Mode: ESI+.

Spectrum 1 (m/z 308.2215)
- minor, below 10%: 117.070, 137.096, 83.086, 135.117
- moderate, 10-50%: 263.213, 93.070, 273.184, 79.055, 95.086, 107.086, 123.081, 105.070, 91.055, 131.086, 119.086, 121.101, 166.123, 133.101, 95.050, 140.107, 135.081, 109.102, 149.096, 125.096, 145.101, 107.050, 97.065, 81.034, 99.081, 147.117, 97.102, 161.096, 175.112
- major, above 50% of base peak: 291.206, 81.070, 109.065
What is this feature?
Ion formula probably C18H30NO3+. Another ion of the same compound would help confirm this. (p = 0.72). tR 10.1 min.
Assigned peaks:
  175.112 = C12H15O+
  166.123 = C10H16NO+
  161.096 = C11H13O+
  149.096 = C10H13O+
  147.117 = C11H15+
  145.101 = C11H13+
  140.107 = C8H14NO+
  137.096 = C9H13O+
  135.117 = C10H15+
  135.081 = C9H11O+
  133.101 = C10H13+
  131.086 = C10H11+
  125.096 = C8H13O+
  123.081 = C8H11O+
  121.101 = C9H13+
  119.086 = C9H11+
  117.070 = C9H9+
  109.102 = C8H13+
  109.065 = C7H9O+
  107.086 = C8H11+
  107.050 = C7H7O+
  105.070 = C8H9+
  99.081 = C6H11O+
  97.102 = C7H13+
  97.065 = C6H9O+
  95.086 = C7H11+
  95.050 = C6H7O+
  93.070 = C7H9+
  91.055 = C7H7+
  83.086 = C6H11+
  81.070 = C6H9+
  81.034 = C5H5O+
  79.055 = C6H7+

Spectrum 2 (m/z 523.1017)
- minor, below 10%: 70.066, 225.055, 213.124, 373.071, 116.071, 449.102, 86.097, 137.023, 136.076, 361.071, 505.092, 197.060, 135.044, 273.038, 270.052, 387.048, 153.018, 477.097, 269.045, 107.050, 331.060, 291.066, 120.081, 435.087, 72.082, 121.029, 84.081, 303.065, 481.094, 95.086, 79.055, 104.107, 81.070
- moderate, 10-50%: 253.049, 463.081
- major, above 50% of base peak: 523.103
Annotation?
Losses from the precursor: H2O to 505.092, CH2O2 to 477.097, C2H4O2 to 463.081, C2H2O3 to 449.102. Small ions: 136.076 C8H10NO+, 120.081 C8H10N+, 116.071 C5H10NO2+, 107.050 C7H7O+, 104.107 C5H14NO+, 95.086 C7H11+, 86.097 C5H12N+, 84.081 C5H10N+, 81.070 C6H9+. Often a marker: 136.076 (tyrosine immonium), 86.097 (leucine or isoleucine immonium); isomers are possible. No formula scored well. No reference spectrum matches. tR 10.1 min.

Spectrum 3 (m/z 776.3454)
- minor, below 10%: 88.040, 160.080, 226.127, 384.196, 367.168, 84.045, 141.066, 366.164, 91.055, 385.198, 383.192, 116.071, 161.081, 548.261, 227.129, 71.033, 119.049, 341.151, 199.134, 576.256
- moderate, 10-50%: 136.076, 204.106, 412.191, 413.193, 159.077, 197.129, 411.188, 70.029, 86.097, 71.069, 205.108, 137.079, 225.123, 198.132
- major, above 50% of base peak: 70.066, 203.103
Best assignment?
C35H50N7O13+; most likely C35H49N7O13 as [M+H]+. No structure assigned. Likely class: Polypeptides. (p = 0.86). tR 10.1 min.
Structure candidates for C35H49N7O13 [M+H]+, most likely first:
  CC(C)CC(NC(=O)C1CCC(=O)N1)C(=O)NC(CC(=O)O)C(=O)NC(C)C(=O)NC(Cc1ccc(O)cc1)C(=O)N1CCCC1C(=O)NC(CO)C(=O)O (in silico): 13%
  CCC(C)C(NC(=O)C1CCC(=O)N1)C(=O)NC(CC(=O)O)C(=O)NC(C)C(=O)NC(Cc1ccc(O)cc1)C(=O)N1CCCC1C(=O)NC(CO)C(=O)O (in silico): 5%
  not listed: 82%
Assigned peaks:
  412.191 = C27H26NO3+
  385.198 = C18H29N2O7+
  367.168 = C22H19N6+
  225.123 = C11H17N2O3+
  203.103 = C8H15N2O4+
  197.129 = C10H17N2O2+
  159.077 = C6H11N2O3+
  141.066 = C6H9N2O2+
  136.076 = C8H10NO+
  91.055 = C7H7+
  88.040 = C3H6NO2+
  86.097 = C5H12N+
  84.045 = C4H6NO+
  70.066 = C4H8N+
  70.029 = C3H4NO+

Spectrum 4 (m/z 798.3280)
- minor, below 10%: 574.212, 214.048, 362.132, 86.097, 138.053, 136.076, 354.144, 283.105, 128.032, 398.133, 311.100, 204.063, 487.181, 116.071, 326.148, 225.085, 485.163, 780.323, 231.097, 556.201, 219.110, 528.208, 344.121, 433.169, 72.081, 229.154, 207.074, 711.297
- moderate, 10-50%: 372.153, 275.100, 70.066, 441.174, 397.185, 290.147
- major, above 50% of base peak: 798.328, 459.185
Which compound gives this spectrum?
C35H49N7NaO13+; most likely C35H49N7O13 as [M+Na]+. No structure assigned. Likely class: Polypeptides. Another ion of the same compound would help confirm this. (p = 0.87). tR 10.1 min.
Assigned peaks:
  798.328 = precursor
  311.100 = C12H15N4O6+
  290.147 = C13H21N3NaO3+
  283.105 = C11H15N4O5+
  275.100 = C12H16N2NaO4+
  136.076 = C8H10NO+
  86.097 = C5H12N+
  70.066 = C4H8N+

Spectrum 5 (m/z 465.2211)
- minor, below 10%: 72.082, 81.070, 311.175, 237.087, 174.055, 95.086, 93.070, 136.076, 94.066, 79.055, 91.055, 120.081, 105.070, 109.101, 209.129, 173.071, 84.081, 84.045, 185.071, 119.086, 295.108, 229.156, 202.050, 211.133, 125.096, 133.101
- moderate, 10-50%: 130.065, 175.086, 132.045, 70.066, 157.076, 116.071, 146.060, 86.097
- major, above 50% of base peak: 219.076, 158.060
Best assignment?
Small ions: 158.060 C10H8NO+, 157.076 C10H9N2+, 136.076 C8H10NO+, 130.065 C9H8N+, 120.081 C8H10N+, 116.071 C5H10NO2+, 109.101 C8H13+, 105.070 C8H9+, 95.086 C7H11+, 94.066 C6H8N+, 93.070 C7H9+, 91.055 C7H7+, 86.097 C5H12N+, 81.070 C6H9+, 79.055 C6H7+. Often a marker: 130.065 (indole methylene); isomers are possible. No formula scored well. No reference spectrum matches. tR 10.3 min.

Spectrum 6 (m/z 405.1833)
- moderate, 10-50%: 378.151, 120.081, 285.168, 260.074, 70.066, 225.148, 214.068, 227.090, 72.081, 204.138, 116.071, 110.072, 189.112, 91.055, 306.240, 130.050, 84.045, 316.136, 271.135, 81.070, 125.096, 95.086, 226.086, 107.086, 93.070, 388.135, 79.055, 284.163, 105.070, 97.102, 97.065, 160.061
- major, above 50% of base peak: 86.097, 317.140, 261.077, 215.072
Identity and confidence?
Small ions: 160.061 C6H10NO4+, 130.050 C5H8NO3+, 125.096 C8H13O+, 120.081 C8H10N+, 116.071 C5H10NO2+, 110.072 C5H8N3+, 107.086 C8H11+, 105.070 C8H9+, 97.102 C7H13+, 97.065 C6H9O+, 95.086 C7H11+, 93.070 C7H9+, 91.055 C7H7+, 86.097 C5H12N+, 84.045 C4H6NO+, 81.070 C6H9+, 79.055 C6H7+. Often a marker: 120.081 (phenylalanine immonium), 110.072 (histidine immonium), 91.055 (benzyl or tropylium); isomers are possible. No formula scored well. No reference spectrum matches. tR 10.3 min.

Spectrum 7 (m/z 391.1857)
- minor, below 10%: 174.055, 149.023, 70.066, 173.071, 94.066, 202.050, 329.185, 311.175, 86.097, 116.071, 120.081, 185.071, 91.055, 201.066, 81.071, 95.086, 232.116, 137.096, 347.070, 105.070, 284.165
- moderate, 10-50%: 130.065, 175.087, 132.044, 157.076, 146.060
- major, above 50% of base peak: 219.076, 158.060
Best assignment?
Formula candidates: C20H27N2O6+, score 0.78. The first would be C20H26N2O6 as [M+H]+. If C20H27N2O6+: peaks explained: 311.175 C19H23N2O2+, 219.076 C11H11N2O3+, 202.050 C11H8NO3+, 175.087 C10H11N2O+, 174.055 C10H8NO2+, 173.071 C10H9N2O+, 158.060 C10H8NO+, 157.076 C10H9N2+, 149.023 C8H5O3+, 146.060 C9H8NO+, 132.044 C8H6NO+, 130.065 C9H8N+, 94.066 C6H8N+, 86.097 C5H12N+, 70.066 C4H8N+. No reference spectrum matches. tR 10.3 min.

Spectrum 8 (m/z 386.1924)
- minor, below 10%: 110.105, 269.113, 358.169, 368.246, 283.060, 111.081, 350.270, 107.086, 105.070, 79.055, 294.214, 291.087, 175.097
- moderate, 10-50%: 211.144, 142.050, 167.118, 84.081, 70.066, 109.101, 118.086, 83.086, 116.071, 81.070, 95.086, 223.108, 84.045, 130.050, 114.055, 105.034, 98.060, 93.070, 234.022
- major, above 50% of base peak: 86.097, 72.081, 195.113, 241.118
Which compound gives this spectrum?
Small ions: 167.118 C9H15N2O+, 142.050 C6H8NO3+, 130.050 C5H8NO3+, 118.086 C5H12NO2+, 116.071 C5H10NO2+, 114.055 C5H8NO2+, 111.081 C7H11O+, 109.101 C8H13+, 107.086 C8H11+, 105.070 C8H9+, 98.060 C5H8NO+, 95.086 C7H11+, 93.070 C7H9+, 86.097 C5H12N+, 84.081 C5H10N+, 84.045 C4H6NO+, 83.086 C6H11+, 81.070 C6H9+. Often a marker: 86.097 (leucine or isoleucine immonium), 84.081 (lysine or pipecolate immonium), 84.045 (glutamate or glutamine fragment); isomers are possible. No formula scored well. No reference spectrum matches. tR 10.3 min.

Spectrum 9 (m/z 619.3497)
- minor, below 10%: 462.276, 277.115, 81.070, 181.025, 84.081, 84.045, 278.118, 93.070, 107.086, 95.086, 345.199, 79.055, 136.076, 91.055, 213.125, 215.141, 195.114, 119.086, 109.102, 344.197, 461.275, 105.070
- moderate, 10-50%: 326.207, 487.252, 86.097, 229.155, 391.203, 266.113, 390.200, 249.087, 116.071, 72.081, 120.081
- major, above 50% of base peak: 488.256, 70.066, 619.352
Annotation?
Small ions: 136.076 C8H10NO+, 120.081 C8H10N+, 116.071 C5H10NO2+, 107.086 C8H11+, 95.086 C7H11+, 93.070 C7H9+, 86.097 C5H12N+, 84.081 C5H10N+, 84.045 C4H6NO+, 81.070 C6H9+. Often a marker: 86.097 (leucine or isoleucine immonium); isomers are possible. No formula scored well. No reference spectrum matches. tR 10.4 min.

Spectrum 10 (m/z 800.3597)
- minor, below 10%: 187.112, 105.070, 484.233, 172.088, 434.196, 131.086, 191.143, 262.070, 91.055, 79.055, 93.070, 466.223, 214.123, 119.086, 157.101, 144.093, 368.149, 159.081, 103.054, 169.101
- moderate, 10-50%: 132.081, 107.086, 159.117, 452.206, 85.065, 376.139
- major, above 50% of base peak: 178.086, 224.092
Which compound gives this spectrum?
Small ions: 159.117 C12H15+, 132.081 C9H10N+, 107.086 C8H11+, 105.070 C8H9+, 85.065 C5H9O+. No formula scored well. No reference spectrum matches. tR 10.4 min.

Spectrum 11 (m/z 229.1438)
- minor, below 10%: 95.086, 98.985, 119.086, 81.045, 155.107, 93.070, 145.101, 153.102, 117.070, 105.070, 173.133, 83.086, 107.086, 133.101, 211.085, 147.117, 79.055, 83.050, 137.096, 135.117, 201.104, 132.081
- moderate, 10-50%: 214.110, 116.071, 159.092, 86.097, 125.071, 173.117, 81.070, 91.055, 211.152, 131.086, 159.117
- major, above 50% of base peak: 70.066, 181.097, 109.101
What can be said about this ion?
Small ions: 173.117 C9H17O3+, 159.092 C10H11N2+, 155.107 C9H15O2+, 153.102 C8H13N2O+, 109.101 C8H13+, 95.086 C7H11+, 93.070 C7H9+, 86.097 C5H12N+, 83.086 C6H11+, 81.070 C6H9+, 81.045 C4H5N2+. Often a marker: 159.092 (tryptophan immonium), 86.097 (leucine or isoleucine immonium); isomers are possible. No formula scored well. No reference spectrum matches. tR 10.4 min.

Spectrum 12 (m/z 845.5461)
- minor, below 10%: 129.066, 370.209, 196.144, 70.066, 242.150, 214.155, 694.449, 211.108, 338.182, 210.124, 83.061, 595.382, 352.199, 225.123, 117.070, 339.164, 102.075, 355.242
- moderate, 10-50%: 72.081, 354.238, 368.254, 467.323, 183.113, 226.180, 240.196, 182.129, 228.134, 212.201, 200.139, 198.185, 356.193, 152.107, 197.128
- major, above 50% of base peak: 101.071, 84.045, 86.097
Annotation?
Ion formula probably C43H73N8O9+. (p = 0.65). tR 10.5 min.
Assigned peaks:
  694.449 = C34H60N7O8+
  595.382 = C29H51N6O7+
  368.254 = C19H34N3O4+
  356.193 = C15H26N5O5+
  354.238 = C18H32N3O4+
  352.199 = C16H26N5O4+
  242.150 = C11H20N3O3+
  240.196 = C14H26NO2+
  228.134 = C10H18N3O3+
  226.180 = C13H24NO2+
  225.123 = C11H17N2O3+
  214.155 = C10H20N3O2+
  212.201 = C13H26NO+
  211.108 = C10H15N2O3+
  210.124 = C10H16N3O2+
  200.139 = C9H18N3O2+
  198.185 = C12H24NO+
  197.128 = C10H17N2O2+
  196.144 = C10H18N3O+
  183.113 = C9H15N2O2+
  182.129 = C9H16N3O+
  152.107 = C9H14NO+
  129.066 = C5H9N2O2+
  117.070 = C9H9+
  101.071 = C4H9N2O+
  86.097 = C5H12N+
  84.045 = C4H6NO+
  83.061 = C4H7N2+
  72.081 = C4H10N+
  70.066 = C4H8N+

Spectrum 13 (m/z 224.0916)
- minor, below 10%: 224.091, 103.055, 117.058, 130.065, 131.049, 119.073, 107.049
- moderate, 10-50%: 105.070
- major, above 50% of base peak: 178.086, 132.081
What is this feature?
Tentatively 2-(carboxymethylamino)-3-phenylpropanoic acid, O=C(O)CNC(Cc1ccccc1)C(=O)O (C11H13NO4, [M+H]+). Likely class: Carboxylic acids and derivatives. (p = 0.59). tR 10.5 min.
Structure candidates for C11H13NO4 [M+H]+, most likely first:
  2-(carboxymethylamino)-3-phenylpropanoic acid, O=C(O)CNC(Cc1ccccc1)C(=O)O: 59%
  not listed: 41%
Assigned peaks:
  224.091 = precursor
  178.086 = C10H12NO2+ (CH2O2 lost)
  132.081 = C9H10N+ (C2H4O4 lost)
  105.070 = C8H9+
  103.055 = C8H7+

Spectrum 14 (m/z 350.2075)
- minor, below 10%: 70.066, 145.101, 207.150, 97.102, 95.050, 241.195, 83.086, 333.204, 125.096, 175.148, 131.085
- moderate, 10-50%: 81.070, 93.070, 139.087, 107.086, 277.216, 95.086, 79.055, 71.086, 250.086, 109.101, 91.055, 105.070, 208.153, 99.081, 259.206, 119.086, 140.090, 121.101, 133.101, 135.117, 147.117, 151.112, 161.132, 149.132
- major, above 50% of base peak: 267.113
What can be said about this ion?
Ion formula probably C18H28N3O4+. Another ion of the same compound would help confirm this. (p = 0.55). tR 10.6 min.
Assigned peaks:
  277.216 = C16H27N3O+•
  259.206 = C16H25N3+•
  207.150 = C12H19N2O+
  175.148 = C13H19+
  161.132 = C12H17+
  151.112 = C10H15O+
  149.132 = C11H17+
  147.117 = C11H15+
  145.101 = C11H13+
  139.087 = C7H11N2O+
  135.117 = C10H15+
  133.101 = C10H13+
  131.085 = C10H11+
  125.096 = C8H13O+
  121.101 = C9H13+
  119.086 = C9H11+
  109.101 = C8H13+
  107.086 = C8H11+
  105.070 = C8H9+
  99.081 = C6H11O+
  97.102 = C7H13+
  95.086 = C7H11+
  95.050 = C6H7O+
  93.070 = C7H9+
  91.055 = C7H7+
  83.086 = C6H11+
  81.070 = C6H9+
  79.055 = C6H7+
  71.086 = C5H11+
  70.066 = C4H8N+

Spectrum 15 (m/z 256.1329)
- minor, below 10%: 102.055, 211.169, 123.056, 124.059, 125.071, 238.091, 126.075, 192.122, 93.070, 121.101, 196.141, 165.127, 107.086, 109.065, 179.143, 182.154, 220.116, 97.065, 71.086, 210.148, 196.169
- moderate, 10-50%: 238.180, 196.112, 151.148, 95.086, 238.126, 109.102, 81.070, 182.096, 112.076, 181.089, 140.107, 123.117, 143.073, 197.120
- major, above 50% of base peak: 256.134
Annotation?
C16H18NO2+; most likely C16H17NO2 as [M+H]+. No structure assigned. (p = 0.78). tR 10.6 min.
Assigned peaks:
  256.134 = precursor
  197.120 = C14H15N+•
  196.112 = C14H14N+ (C2H4O2 lost)
  182.096 = C13H12N+ (C3H6O2 lost)
  181.089 = C13H11N+•
  143.073 = C10H9N+•
  140.107 = C8H14NO+
  121.101 = C9H13+
  112.076 = C6H10NO+
  109.102 = C8H13+
  109.065 = C7H9O+
  107.086 = C8H11+
  102.055 = C4H8NO2+
  97.065 = C6H9O+
  95.086 = C7H11+
  93.070 = C7H9+
  81.070 = C6H9+
  71.086 = C5H11+

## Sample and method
Source given for the study: Streptomyces
MS platform: Q Exactive
Extract: methanol
Medium: SY
Genotype: wild type
Dataset: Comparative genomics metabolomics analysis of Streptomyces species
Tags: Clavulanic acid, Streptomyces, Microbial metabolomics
